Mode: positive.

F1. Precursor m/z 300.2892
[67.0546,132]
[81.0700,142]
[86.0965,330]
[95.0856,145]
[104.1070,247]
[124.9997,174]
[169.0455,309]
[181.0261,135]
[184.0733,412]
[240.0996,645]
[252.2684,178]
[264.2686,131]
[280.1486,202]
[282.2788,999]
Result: Neutral losses: H2O to 282.2788, 2 H2O to 264.2686. Low-mass fragments fit 104.1070 C5H14NO+, 95.0856 C7H11+, 86.0965 C5H12N+, 81.0700 C6H9+, 67.0546 C5H7+. Eluted at 5.9 min.

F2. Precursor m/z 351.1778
[55.0547,140] = C4H7+
[67.0546,314] = C5H7+
[69.0702,128] = C5H9+
[79.0545,143] = C6H7+
[81.0700,391] = C6H9+
[93.0699,227] = C7H9+
[95.0856,367] = C7H11+
[107.0857,182] = C8H11+
[109.1012,163] = C8H13+
[121.1011,181] = C9H13+
[140.0375,112]
[154.9417,136]
[316.9960,146]
[351.1775,999] = C17H28NaO6+ (precursor)
Result: Ion C17H28NaO6+, likely [M+Na]+ of C17H28O6; structure open. Estimated probability 0.80. Eluted at 5.9 min.
Structure candidates for C17H28O6 [M+Na]+, most likely first: 0.40 CCCCCCCCCCC(C(=O)O)C1(C(=O)O)CCC(=O)O1; 0.60 none of these

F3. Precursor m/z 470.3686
[57.0704,147] = C4H9+
[71.0858,339] = C5H11+
[73.0650,58] = C4H9O+
[85.1013,229] = C6H13+
[89.0597,999] = C4H9O2+
[117.0910,56] = C6H13O2+
[130.0863,40]
[133.0859,520] = C6H13O3+
[177.1121,152] = C8H17O4+
[215.2010,73] = C13H27O2+
[259.2252,41]
[327.2005,70] = C14H31O8+ (loss of C9H21N)
[453.3404,67] = C23H49O8+ (loss of NH3)
Result: [M+NH4]+ of C23H48O8; a weak lead is CCCCCCCCCOCCOCCOCCOCCOCCOCCOCCO or something close to it. Estimated probability 0.52. Eluted at 5.9 min.
Structure candidates for C23H48O8 [M+NH4]+, most likely first: 0.41 CCCCCCCCCOCCOCCOCCOCCOCCOCCOCCO; 0.03 CCC(C)CCCCCOCCOCCOCCOCCOCCOCCOCCO (in silico); 0.03 CC(C)CCCCCCOCCOCCOCCOCCOCCOCCOCCO (in silico); 0.53 none of these

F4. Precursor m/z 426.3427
[57.0704,331] = C4H9+
[69.0338,620] = C4H5O+
[69.0702,227] = C5H9+
[71.0858,440] = C5H11+
[81.0700,360] = C6H9+
[83.0494,164] = C5H7O+
[83.0856,297] = C6H11+
[85.1013,271] = C6H13+
[89.0597,999] = C4H9O2+
[95.0856,321] = C7H11+
[97.1012,274] = C7H13+
[109.1011,244] = C8H13+
[129.0547,336] = C6H9O3+
[133.0860,528] = C6H13O3+
Result: [M+NH4]+ of C21H44O7; a weak lead is CCCCCCCCCOCCOCCOCCOCCOCCOCCO or something close to it. Class: Organooxygen compounds. Estimated probability 0.52. Eluted at 6.0 min.
Structure candidates for C21H44O7 [M+NH4]+, most likely first: 0.41 CCCCCCCCCOCCOCCOCCOCCOCCOCCO; 0.03 CCC(C)CCCCCOCCOCCOCCOCCOCCOCCO (in silico); 0.56 none of these

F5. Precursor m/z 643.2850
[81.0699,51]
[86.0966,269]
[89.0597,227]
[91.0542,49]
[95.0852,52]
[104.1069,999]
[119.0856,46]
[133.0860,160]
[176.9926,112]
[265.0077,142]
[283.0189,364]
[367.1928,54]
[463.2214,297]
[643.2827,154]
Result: Neutral losses: C6H12O6 to 463.2214. Low-mass fragments fit 133.0860 C6H13O3+, 104.1069 C5H14NO+, 95.0852 C7H11+, 89.0597 C4H9O2+, 86.0966 C5H12N+, 81.0699 C6H9+. Eluted at 6.0 min.

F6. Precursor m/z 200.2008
[57.0704,72] = C4H9+ (loss of C8H17NO)
[69.0702,14] = C5H9+ (loss of C7H17NO)
[71.0858,23] = C5H11+ (loss of C7H15NO)
[74.0603,41] = C3H8NO+ (loss of C9H18)
[83.0856,13] = C6H11+ (loss of C6H15NO)
[88.0757,179] = C4H10NO+ (loss of C8H16)
[102.0913,107] = C5H12NO+ (loss of C7H14)
[116.1069,33] = C6H14NO+ (loss of C6H12)
[117.9597,24]
[128.9507,29]
[130.1226,11] = C7H16NO+ (loss of C5H10)
[135.9453,11]
[146.9617,10]
[200.2008,999] = C12H26NO+ (precursor)
Result: [M+H]+ of C12H25NO; a weak lead is Dodecanamide, CCCCCCCCCCCC(N)=O or something close to it. Estimated probability 0.62. Eluted at 6.0 min.
Structure candidates for C12H25NO [M+H]+, most likely first: 0.62 Dodecanamide, CCCCCCCCCCCC(N)=O; 0.38 none of these

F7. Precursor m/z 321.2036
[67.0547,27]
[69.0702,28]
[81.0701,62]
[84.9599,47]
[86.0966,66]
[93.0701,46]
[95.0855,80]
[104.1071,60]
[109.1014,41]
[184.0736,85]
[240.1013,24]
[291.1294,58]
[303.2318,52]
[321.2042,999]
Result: Low-mass fragments fit 109.1014 C8H13+, 104.1071 C5H14NO+, 95.0855 C7H11+, 93.0701 C7H9+, 86.0966 C5H12N+, 81.0701 C6H9+, 69.0702 C5H9+, 67.0547 C5H7+. Eluted at 6.0 min.

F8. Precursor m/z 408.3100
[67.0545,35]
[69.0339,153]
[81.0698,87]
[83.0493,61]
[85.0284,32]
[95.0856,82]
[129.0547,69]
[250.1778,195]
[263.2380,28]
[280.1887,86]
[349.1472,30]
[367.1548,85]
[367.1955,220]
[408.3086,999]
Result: Low-mass fragments fit 129.0547 C6H9O3+, 95.0856 C7H11+, 85.0284 C4H5O2+, 83.0493 C5H7O+, 81.0698 C6H9+, 69.0339 C4H5O+, 67.0545 C5H7+. Eluted at 6.0 min.

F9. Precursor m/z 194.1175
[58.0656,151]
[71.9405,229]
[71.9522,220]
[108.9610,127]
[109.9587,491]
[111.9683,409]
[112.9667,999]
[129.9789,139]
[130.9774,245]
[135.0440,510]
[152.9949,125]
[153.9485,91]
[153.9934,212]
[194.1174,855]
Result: Composition C11H16NO2+; not identified further. This scan alone may not settle the call. Much of the strong signal is not assigned to this ion. Eluted at 6.0 min.

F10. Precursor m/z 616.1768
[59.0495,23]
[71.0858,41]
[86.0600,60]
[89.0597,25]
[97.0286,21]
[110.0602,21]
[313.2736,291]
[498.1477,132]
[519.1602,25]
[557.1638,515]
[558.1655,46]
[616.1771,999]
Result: Low-mass fragments fit 86.0600 C4H8NO+, 71.0858 C5H11+. Eluted at 6.0 min.

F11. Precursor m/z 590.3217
[67.0547,78] = C5H7+
[79.0544,51] = C6H7+
[86.0964,396] = C5H12N+
[89.0600,54]
[91.0539,115] = C7H7+
[93.0699,130] = C7H9+
[95.0853,114] = C7H11+
[104.1070,65] = C5H14NO+
[105.0698,59] = C8H9+
[119.0858,50] = C9H11+
[131.0854,56] = C10H11+
[146.9819,999] = C2H5NaO4P+
[407.2551,213]
[531.2484,256] = C27H41NaO7P+ (loss of C3H9N)
Result: Tentatively the lipid LPC 22:6 (C30H50NO7P, [M+Na]+). Estimated probability 0.59. Eluted at 6.0 min.

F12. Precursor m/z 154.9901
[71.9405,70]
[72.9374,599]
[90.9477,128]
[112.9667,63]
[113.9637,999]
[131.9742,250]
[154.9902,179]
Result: Reads as inorganic or metal-containing ion. Estimated probability 0.80. Eluted at 6.0 min.

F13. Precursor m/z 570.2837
[67.0546,64] = C5H7+
[86.0964,133] = C5H12N+
[88.0393,318] = C3H6NO2+
[91.0543,83] = C7H7+
[93.0699,78] = C7H9+
[98.9841,98] = H4O4P+
[104.1070,76] = C5H14NO+
[105.0699,64] = C8H9+
[106.0499,196] = C3H8NO3+
[124.9998,67] = C2H6O4P+
[131.0854,67] = C10H11+
[184.0733,999] = C5H15NO4P+
[185.0769,250]
[385.2734,97] = C25H37O3+ (loss of C3H8NO6P)
Result: Tentatively the lipid LPS 22:6 (C28H44NO9P, [M+H]+). Estimated probability 0.62. Eluted at 6.0 min.

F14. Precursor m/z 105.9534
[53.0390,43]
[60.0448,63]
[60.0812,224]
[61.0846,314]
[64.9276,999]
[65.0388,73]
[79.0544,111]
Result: Unknown. Eluted at 6.0 min.

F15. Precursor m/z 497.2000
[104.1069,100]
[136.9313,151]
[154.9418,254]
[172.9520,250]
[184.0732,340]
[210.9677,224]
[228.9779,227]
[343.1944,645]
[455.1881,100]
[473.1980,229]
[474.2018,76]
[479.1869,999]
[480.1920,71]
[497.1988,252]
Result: Neutral losses: C2H2O to 455.1881. Low-mass fragments fit 104.1069 C5H14NO+. Eluted at 6.0 min.

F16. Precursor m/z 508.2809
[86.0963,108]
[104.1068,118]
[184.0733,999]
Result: Low-mass fragments fit 104.1068 C5H14NO+, 86.0963 C5H12N+. Eluted at 6.0 min.

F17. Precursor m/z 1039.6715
[60.0812,53] = C3H10N+
[86.0965,184] = C5H12N+
[104.1070,975] = C5H14NO+
[124.9998,49] = C2H6O4P+
[184.0733,999] = C5H15NO4P+
[502.3289,54] = C26H49NO6P+
[520.3397,300]
Result: Best ion formula, uncertain: C52H101N2O14P2+. Estimated probability 0.80. Eluted at 6.1 min.

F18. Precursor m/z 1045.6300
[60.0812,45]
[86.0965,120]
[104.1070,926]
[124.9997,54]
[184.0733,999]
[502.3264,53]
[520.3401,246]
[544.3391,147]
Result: Low-mass fragments fit 104.1070 C5H14NO+, 86.0965 C5H12N+. Eluted at 6.1 min.

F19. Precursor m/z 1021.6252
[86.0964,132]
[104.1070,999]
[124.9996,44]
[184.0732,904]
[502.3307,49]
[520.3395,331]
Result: Low-mass fragments fit 104.1070 C5H14NO+, 86.0964 C5H12N+. Eluted at 6.1 min.

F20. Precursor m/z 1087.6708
[60.0812,52] = C3H10N+
[86.0965,196] = C5H12N+
[104.1070,999] = C5H14NO+
[124.9997,58] = C2H6O4P+
[184.0733,953] = C5H15NO4P+
[520.3395,67]
[544.3397,153]
[568.3395,45]
Result: Best ion formula, uncertain: C56H101N2O14P2+. Estimated probability 0.59. Eluted at 6.1 min.

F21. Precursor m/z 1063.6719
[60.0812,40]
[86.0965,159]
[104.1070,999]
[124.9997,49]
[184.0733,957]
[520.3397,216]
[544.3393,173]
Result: Low-mass fragments fit 104.1070 C5H14NO+, 86.0965 C5H12N+. Eluted at 6.1 min.

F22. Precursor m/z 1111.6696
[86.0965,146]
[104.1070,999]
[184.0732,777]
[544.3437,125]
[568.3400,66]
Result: Low-mass fragments fit 104.1070 C5H14NO+, 86.0965 C5H12N+. Eluted at 6.1 min.

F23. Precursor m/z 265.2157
[57.0703,296] = C4H9+
[67.0546,283] = C5H7+ (loss of C12H22O2)
[81.0701,500] = C6H9+ (loss of C11H20O2)
[93.0698,319] = C7H9+ (loss of C10H20O2)
[95.0855,610] = C7H11+ (loss of C10H18O2)
[107.0855,328] = C8H11+ (loss of C9H18O2)
[109.1012,274] = C8H13+ (loss of C9H16O2)
[121.1010,307] = C9H13+ (loss of C8H16O2)
[123.0806,275] = C8H11O+ (loss of C9H18O)
[135.1169,236] = C10H15+ (loss of C7H14O2)
[149.0965,331] = C10H13O+ (loss of C7H16O)
[201.0070,348]
[247.2060,341] = C17H27O+ (loss of H2O)
[265.2161,999] = C17H29O2+ (precursor)
Result: Ion C17H29O2+, likely [M+H-H2O]+ of C17H30O3; structure open. This scan alone may not settle the call. Estimated probability 0.76. Eluted at 6.1 min.

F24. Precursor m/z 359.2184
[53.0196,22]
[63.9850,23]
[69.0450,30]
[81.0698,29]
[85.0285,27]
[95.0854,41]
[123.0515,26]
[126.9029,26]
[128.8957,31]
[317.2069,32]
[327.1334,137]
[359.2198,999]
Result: Composition C20H32NaO4+; not identified further. This scan alone may not settle the call. Eluted at 6.1 min.

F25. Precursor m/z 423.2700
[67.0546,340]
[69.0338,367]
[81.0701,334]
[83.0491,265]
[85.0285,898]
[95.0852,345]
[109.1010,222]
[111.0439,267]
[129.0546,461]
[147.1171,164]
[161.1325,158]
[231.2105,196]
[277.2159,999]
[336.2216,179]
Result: Low-mass fragments fit 161.1325 C12H17+, 147.1171 C11H15+, 129.0546 C6H9O3+, 111.0439 C6H7O2+, 109.1010 C8H13+, 95.0852 C7H11+, 85.0285 C4H5O2+, 83.0491 C5H7O+, 81.0701 C6H9+, 69.0338 C4H5O+, 67.0546 C5H7+. Formula candidates: C19H39N2O8+, score 0.47. Eluted at 6.1 min.

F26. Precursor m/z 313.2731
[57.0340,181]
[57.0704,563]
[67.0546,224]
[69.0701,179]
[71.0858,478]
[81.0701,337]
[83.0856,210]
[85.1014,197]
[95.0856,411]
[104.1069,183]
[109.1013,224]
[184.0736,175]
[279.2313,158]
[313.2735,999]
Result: Low-mass fragments fit 109.1013 C8H13+, 104.1069 C5H14NO+, 95.0856 C7H11+, 85.1014 C6H13+, 83.0856 C6H11+, 81.0701 C6H9+, 71.0858 C5H11+, 69.0701 C5H9+, 67.0546 C5H7+, 57.0704 C4H9+, 57.0340 C3H5O+. Eluted at 6.1 min.

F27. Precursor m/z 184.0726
[60.0812,117] = C3H10N+ protonated trimethylamine
[60.9581,122]
[72.9374,56]
[84.9598,93]
[86.0965,537] = C5H12N+ (loss of H3PO4)
[101.9842,55]
[113.9637,70]
[118.9674,77]
[120.9650,27]
[124.9998,399] = C2H6O4P+ (loss of C3H9N)
[141.9833,48]
[143.9193,109]
[161.9302,36]
[184.0733,999] = C5H15NO4P+ (precursor)
Result: Likely Phosphocholine, C[N+](C)(C)CCOP(=O)([O-])O (C5H15NO4P, [M]+). Estimated probability 0.84. Eluted at 6.1 min.
Structure candidates for C5H14NO4P [M]+, most likely first: 0.84 Phosphocholine, C[N+](C)(C)CCOP(=O)([O-])O; 0.16 none of these

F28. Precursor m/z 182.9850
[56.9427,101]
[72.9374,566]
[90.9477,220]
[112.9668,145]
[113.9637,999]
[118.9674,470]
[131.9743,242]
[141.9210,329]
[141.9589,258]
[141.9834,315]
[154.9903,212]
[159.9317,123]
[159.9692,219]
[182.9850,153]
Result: Reads as inorganic or metal-containing ion. Estimated probability 0.80. Eluted at 6.1 min.

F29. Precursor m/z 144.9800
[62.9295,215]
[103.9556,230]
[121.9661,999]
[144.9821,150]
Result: Reads as inorganic or metal-containing ion. This scan alone may not settle the call. Estimated probability 0.78. Eluted at 6.2 min.

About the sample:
Organism: Mus musculus
MS platform: Q Exactive
Study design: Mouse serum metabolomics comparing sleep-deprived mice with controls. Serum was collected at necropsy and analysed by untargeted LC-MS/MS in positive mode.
Run details: method: C18 reverse phase, positive mode, Q Exactive; extract: methanol-water (4:1); material: serum; strain: C57BL/6N; treatment: sleep deprivation
Study: ONR Primary - plasma
